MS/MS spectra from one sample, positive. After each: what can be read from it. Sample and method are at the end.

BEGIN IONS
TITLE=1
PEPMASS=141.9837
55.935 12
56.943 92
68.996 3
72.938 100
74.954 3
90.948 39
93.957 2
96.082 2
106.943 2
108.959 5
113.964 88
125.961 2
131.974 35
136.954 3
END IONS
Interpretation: Reads as inorganic or metal-containing ion. Estimated probability 0.80. Elutes at 0.0 min.

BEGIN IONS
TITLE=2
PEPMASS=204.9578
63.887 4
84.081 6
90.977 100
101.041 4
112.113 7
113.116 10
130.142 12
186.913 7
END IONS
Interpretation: Unassigned. Elutes at 0.8 min.

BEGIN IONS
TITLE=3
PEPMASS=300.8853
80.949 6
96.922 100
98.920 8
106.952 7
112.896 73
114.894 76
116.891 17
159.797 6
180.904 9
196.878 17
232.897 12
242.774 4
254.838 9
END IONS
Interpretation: Reads as inorganic or metal-containing ion. Estimated probability 0.80. Elutes at 0.8 min.

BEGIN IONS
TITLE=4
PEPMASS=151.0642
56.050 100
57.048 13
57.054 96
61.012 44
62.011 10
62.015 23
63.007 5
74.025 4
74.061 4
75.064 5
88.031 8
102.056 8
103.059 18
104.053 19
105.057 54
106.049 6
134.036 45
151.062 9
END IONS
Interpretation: C6H7N4O+; most likely C6H6N4O as [M+H]+. No structure assigned. Elutes at 1.2 min.

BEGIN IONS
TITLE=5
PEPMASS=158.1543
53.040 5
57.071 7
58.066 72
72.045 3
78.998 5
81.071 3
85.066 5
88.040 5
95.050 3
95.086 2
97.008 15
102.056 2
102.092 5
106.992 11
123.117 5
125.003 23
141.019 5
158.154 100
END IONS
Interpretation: Ion formula C9H20NO+; adduct and structure open. This scan alone may not settle the call. Estimated probability 0.92. Elutes at 1.3 min.
Annotated peaks: 158.154 = C9H20NO+ (precursor); 123.117 = C9H15+; 102.092 = C5H12NO+; 85.066 = C5H9O+; 81.071 = C6H9+; 58.066 = C3H8N+; 57.071 = C4H9+; 53.040 = C4H5+
Candidates for C9H19NO [M+H]+, with the chance of each: 2,2,6,6-Tetramethyl-4-piperidinol, CC1(C)CC(O)CC(C)(C)N1 0.35; something else 0.65

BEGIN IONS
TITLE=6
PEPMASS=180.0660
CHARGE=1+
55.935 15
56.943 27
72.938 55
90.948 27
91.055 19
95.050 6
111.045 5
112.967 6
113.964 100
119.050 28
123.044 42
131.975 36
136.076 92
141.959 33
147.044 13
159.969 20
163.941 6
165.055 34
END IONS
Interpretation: Best ion formula, uncertain: C9H10NO3+. This spectrum alone may not be enough to confirm it. Much of the strong signal is not assigned to this ion. Elutes at 1.8 min.

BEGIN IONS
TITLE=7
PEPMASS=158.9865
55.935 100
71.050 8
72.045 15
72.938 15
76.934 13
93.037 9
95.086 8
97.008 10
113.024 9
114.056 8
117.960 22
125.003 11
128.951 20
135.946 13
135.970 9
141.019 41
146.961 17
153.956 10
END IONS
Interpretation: Reads as inorganic or metal-containing ion. Estimated probability 0.80. Elutes at 4.6 min.

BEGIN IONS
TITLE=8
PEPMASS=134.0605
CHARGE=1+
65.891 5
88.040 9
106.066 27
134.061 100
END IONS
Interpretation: C8H8NO+; most likely C8H7NO as [M+H]+. No structure assigned. Estimated probability 0.77. Elutes at 5.4 min.
Annotated peaks: 134.061 = C8H8NO+ (precursor); 106.066 = C7H8N+
Candidates for C8H7NO [M+H]+, with the chance of each: 2-Oxindole, O=C1Cc2ccccc2N1 0.14; something else 0.86

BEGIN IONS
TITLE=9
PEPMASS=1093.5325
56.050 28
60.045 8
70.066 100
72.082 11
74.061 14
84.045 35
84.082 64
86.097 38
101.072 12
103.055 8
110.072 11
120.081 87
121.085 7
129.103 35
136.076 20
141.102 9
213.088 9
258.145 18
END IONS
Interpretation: Small ions: 120.081 C8H10N+, 110.072 C5H8N3+, 103.055 C8H7+, 101.072 C4H9N2O+, 86.097 C5H12N+, 84.082 C5H10N+, 84.045 C4H6NO+, 74.061 C3H8NO+, 72.082 C4H10N+, 70.066 C4H8N+, 60.045 C2H6NO+, 56.050 C3H6N+. Elutes at 5.5 min.

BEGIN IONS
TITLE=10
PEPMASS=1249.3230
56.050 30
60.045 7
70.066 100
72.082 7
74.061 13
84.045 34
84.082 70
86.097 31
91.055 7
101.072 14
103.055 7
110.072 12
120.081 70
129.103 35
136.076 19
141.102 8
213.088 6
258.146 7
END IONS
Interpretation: Small ions: 120.081 C8H10N+, 110.072 C5H8N3+, 103.055 C8H7+, 101.072 C4H9N2O+, 91.055 C7H7+, 86.097 C5H12N+, 84.082 C5H10N+, 84.045 C4H6NO+, 74.061 C3H8NO+, 72.082 C4H10N+, 70.066 C4H8N+, 60.045 C2H6NO+, 56.050 C3H6N+. Elutes at 5.5 min.

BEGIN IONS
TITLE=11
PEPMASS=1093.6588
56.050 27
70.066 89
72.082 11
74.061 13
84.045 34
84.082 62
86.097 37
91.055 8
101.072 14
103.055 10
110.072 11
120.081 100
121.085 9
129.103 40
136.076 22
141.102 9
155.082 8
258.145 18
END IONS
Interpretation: Small ions: 120.081 C8H10N+, 110.072 C5H8N3+, 103.055 C8H7+, 101.072 C4H9N2O+, 91.055 C7H7+, 86.097 C5H12N+, 84.082 C5H10N+, 84.045 C4H6NO+, 74.061 C3H8NO+, 72.082 C4H10N+, 70.066 C4H8N+, 56.050 C3H6N+. Elutes at 5.6 min.

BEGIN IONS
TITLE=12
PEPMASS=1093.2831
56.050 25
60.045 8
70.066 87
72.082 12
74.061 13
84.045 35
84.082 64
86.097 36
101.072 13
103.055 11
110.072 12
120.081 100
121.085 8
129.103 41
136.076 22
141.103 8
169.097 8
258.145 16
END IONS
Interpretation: Small ions: 120.081 C8H10N+, 110.072 C5H8N3+, 103.055 C8H7+, 101.072 C4H9N2O+, 86.097 C5H12N+, 84.082 C5H10N+, 84.045 C4H6NO+, 74.061 C3H8NO+, 72.082 C4H10N+, 70.066 C4H8N+, 60.045 C2H6NO+, 56.050 C3H6N+. Elutes at 5.6 min.

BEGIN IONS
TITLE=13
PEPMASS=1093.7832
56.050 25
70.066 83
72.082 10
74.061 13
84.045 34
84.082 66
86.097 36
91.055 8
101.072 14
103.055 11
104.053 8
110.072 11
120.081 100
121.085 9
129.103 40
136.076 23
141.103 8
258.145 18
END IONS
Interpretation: Small ions: 120.081 C8H10N+, 110.072 C5H8N3+, 103.055 C8H7+, 101.072 C4H9N2O+, 91.055 C7H7+, 86.097 C5H12N+, 84.082 C5H10N+, 84.045 C4H6NO+, 74.061 C3H8NO+, 72.082 C4H10N+, 70.066 C4H8N+, 56.050 C3H6N+. Elutes at 5.6 min.

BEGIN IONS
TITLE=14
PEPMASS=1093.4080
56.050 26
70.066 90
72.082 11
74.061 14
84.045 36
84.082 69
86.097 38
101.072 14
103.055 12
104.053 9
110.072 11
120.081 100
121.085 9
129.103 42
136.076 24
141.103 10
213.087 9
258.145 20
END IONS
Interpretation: Small ions: 120.081 C8H10N+, 110.072 C5H8N3+, 103.055 C8H7+, 101.072 C4H9N2O+, 86.097 C5H12N+, 84.082 C5H10N+, 84.045 C4H6NO+, 74.061 C3H8NO+, 72.082 C4H10N+, 70.066 C4H8N+, 56.050 C3H6N+. Elutes at 5.6 min.

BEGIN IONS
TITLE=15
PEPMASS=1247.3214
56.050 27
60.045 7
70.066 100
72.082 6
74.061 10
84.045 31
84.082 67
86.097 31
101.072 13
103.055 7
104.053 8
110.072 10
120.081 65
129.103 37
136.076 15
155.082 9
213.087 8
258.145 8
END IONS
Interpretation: Small ions: 136.076 C8H10NO+, 120.081 C8H10N+, 110.072 C5H8N3+, 103.055 C8H7+, 101.072 C4H9N2O+, 86.097 C5H12N+, 84.082 C5H10N+, 84.045 C4H6NO+, 74.061 C3H8NO+, 72.082 C4H10N+, 70.066 C4H8N+, 60.045 C2H6NO+, 56.050 C3H6N+. Elutes at 5.6 min.

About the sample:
Organism or sample type: Mus musculus
Mass spectrometer: Q Exactive
Preparation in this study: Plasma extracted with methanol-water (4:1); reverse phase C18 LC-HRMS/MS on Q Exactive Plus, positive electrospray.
This injection: method: C18 positive, Q Exactive Plus; strain: C57Bl/6j; health: healthy; material: blood plasma; extract: methanol-water (4:1); treatment: prebiotic
Project: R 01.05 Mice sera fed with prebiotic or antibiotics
